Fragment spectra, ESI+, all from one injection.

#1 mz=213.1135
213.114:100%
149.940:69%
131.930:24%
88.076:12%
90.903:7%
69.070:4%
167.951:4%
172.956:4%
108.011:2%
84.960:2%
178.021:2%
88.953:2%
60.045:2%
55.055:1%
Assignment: Likely inorganic or metal-containing ion. Eluted at 4.2 min.

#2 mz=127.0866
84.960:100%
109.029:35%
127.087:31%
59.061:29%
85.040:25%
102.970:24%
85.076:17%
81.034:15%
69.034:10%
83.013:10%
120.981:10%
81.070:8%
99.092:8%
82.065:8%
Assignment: C6H11N2O+; most likely C6H10N2O as [M+H]+. No structure assigned. Eluted at 4.2 min.

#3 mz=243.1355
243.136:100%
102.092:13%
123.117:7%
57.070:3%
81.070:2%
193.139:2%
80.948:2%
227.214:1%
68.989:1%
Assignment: The ion is C14H20NaO2+. This ion alone may not settle the call. Eluted at 4.3 min.

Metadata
Source given for the study: environmental samples
MS platform: Q Exactive
Preparation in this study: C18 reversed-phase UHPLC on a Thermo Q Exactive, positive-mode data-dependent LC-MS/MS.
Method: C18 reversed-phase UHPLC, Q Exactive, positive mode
Data set: EMP 500 Metabolomics
Tags: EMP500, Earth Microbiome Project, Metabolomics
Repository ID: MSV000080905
